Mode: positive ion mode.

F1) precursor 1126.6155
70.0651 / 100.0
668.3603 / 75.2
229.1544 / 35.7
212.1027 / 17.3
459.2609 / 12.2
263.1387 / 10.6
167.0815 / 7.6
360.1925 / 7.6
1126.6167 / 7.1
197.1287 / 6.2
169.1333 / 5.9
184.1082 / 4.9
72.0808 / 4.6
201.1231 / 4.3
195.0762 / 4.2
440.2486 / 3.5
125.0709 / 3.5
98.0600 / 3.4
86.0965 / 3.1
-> Fragments with one fitting formula: 169.1333 C9H17N2O+, 167.0815 C8H11N2O2+, 70.0651 C4H8N+. Retention time: 254 s.

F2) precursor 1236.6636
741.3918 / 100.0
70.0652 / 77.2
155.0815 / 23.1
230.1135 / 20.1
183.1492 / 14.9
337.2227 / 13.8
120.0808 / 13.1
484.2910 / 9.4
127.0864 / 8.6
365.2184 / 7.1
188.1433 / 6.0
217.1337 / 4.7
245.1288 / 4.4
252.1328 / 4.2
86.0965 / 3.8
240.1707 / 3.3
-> Fragments with one fitting formula: 155.0815 C7H11N2O2+, 120.0808 C8H10N+, 70.0652 C4H8N+. Retention time: 256 s.

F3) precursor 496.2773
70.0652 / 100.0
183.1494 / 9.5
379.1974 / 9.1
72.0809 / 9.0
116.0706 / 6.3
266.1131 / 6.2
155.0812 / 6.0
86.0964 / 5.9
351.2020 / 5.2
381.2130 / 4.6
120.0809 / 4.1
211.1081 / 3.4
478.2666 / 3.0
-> Fragment formulas: 379.1974 C18H27N4O5+, 183.1494 C10H19N2O+, 72.0809 C4H10N+, 70.0652 C4H8N+. Ion C23H38N5O7+, likely [M+H]+ of C23H37N5O7; structure open. Likely class: Polypeptides. Confidence 0.88. Retention time: 260 s.
Possible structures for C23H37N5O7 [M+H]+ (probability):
  CCC(C)C(NC(=O)C1CCCN1C(=O)CNC(=O)C1CCC(=O)N1)C(=O)NC(C(=O)O)C(C)C (in silico) 0.08
  CC(C)CC(NC(=O)C1CCCN1C(=O)CNC(=O)C1CCC(=O)N1)C(=O)NC(C(=O)O)C(C)C (in silico) 0.06
  something else 0.86

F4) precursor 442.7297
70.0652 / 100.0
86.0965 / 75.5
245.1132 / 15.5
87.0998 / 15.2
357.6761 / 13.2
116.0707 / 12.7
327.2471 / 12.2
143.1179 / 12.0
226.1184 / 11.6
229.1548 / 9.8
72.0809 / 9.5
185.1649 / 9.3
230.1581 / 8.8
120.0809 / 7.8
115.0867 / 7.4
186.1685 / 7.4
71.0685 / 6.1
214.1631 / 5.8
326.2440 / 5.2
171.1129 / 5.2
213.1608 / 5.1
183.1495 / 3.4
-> Fragments with one fitting formula: 116.0707 C5H10NO2+, 86.0965 C5H12N+, 70.0652 C4H8N+. Retention time: 261 s.

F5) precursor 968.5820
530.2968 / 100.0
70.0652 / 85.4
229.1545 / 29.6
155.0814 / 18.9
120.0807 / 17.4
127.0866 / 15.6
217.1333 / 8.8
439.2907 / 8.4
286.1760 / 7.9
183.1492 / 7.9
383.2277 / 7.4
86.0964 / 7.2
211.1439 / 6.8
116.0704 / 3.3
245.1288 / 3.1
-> Fragments with one fitting formula: 155.0814 C7H11N2O2+, 120.0807 C8H10N+, 70.0652 C4H8N+. Retention time: 264 s.

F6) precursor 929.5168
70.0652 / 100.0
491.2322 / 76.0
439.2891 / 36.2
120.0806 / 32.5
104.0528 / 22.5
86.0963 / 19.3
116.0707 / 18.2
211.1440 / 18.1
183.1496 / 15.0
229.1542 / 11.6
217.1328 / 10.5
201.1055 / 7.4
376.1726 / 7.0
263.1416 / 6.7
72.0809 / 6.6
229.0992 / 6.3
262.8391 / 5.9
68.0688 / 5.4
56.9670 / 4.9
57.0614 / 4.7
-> Fragments with one fitting formula: 120.0806 C8H10N+, 86.0963 C5H12N+, 70.0652 C4H8N+. Retention time: 266 s.

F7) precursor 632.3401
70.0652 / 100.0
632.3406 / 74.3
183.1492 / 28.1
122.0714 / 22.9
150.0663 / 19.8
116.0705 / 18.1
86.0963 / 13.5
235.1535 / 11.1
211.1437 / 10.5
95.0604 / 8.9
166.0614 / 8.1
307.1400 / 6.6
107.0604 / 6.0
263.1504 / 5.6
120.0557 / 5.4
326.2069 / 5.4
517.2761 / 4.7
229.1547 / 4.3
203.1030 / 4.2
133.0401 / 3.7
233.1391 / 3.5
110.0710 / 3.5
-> Fragments with one fitting formula: 122.0714 C6H8N3+, 116.0705 C5H10NO2+, 70.0652 C4H8N+. Candidate ion formulas, none certain: C30H46N7O8+ 0.16. Retention time: 267 s.

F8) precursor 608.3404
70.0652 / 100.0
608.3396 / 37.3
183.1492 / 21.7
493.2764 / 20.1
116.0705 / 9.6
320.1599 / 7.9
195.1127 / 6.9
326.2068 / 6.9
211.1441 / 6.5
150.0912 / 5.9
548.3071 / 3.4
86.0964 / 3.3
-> Main product ions: 183.1492 C10H19N2O+, 70.0652 C4H8N+. Ion C28H46N7O8+, likely [M+H]+ of C28H45N7O8; structure open. Confidence 0.77. Retention time: 270 s.

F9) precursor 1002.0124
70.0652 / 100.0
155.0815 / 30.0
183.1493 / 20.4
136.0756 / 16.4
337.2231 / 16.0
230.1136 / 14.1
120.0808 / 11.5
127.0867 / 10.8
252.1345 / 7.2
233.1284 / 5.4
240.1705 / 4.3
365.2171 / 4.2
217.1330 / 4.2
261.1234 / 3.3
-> Fragments with one fitting formula: 155.0815 C7H11N2O2+, 136.0756 C8H10NO+, 70.0652 C4H8N+. Retention time: 271 s.

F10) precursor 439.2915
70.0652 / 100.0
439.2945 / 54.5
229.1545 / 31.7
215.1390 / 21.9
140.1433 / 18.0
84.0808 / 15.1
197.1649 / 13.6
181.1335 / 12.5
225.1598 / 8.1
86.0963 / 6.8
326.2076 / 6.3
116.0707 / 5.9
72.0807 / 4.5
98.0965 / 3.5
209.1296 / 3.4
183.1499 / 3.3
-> Candidate ion formulas, none certain: C22H39N4O5+ 0.69. The first would be C22H38N4O5 as [M+H]+. Assuming C22H39N4O5+: peaks explained: 229.1545 C11H21N2O3+, 70.0652 C4H8N+. Retention time: 273 s.

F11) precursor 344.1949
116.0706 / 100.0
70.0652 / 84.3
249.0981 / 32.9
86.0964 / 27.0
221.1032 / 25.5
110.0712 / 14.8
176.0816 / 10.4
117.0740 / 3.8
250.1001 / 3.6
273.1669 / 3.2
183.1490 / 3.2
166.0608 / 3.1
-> Fragments with one fitting formula: 116.0706 C5H10NO2+, 86.0964 C5H12N+, 70.0652 C4H8N+. Retention time: 275 s.

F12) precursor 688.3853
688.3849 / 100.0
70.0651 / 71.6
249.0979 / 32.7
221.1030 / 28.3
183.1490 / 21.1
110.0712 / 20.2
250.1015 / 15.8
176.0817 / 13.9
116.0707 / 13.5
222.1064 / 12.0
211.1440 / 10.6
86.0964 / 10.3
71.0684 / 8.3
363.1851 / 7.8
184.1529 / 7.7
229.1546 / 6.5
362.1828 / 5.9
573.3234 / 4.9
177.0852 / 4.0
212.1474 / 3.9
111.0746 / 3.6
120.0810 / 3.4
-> Ion C33H51N8O8+, likely [M+H]+ of C33H50N8O8; structure open. Likely class: Polypeptides. The selected precursor is its M+1 isotope peak. Confidence 0.88. Retention time: 275 s.

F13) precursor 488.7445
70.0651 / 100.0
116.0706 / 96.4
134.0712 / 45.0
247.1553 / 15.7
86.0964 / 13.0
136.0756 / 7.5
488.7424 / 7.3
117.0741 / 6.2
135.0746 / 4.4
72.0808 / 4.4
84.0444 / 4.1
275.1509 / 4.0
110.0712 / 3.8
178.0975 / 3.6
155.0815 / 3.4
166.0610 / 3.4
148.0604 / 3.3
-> Fragments with one fitting formula: 134.0712 C7H8N3+, 116.0706 C5H10NO2+, 70.0651 C4H8N+. Retention time: 277 s.

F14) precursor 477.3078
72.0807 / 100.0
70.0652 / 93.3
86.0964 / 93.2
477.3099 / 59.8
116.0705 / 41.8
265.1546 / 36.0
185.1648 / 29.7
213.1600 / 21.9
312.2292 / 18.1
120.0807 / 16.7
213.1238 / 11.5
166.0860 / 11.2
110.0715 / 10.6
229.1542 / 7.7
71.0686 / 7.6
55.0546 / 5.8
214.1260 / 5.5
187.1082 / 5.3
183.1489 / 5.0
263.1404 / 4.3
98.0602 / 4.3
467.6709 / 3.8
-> Fragments with one fitting formula: 86.0964 C5H12N+, 72.0807 C4H10N+, 70.0652 C4H8N+. Candidate ion formulas, none certain: C25H41N4O5+ 0.13. Retention time: 277 s.

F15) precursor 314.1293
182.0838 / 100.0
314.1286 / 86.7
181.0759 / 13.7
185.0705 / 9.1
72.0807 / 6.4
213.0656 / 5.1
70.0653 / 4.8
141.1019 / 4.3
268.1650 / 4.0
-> Candidate ion formulas, none certain: C20H16N3O+ 0.75. The first would be C20H15N3O as [M+H]+. Assuming C20H16N3O+: fragments: 185.0705 C11H9N2O+, 181.0759 C12H9N2+. Retention time: 280 s.

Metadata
Sample origin: Pseudomonas aeruginosa
Mass spectrometer: Q Exactive
Preparation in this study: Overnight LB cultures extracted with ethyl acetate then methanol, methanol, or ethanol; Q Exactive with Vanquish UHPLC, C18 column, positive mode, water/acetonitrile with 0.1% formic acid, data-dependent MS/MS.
Medium: Lysogeny Broth (LB)
Extract: methanol
Strain: isolate VVP3
Health: cystic fibrosis clinical isolate
Material: culture
Project: P aeruginosa specialized metabolome
Tags: cystic fibrosis, pseudomonas
Repository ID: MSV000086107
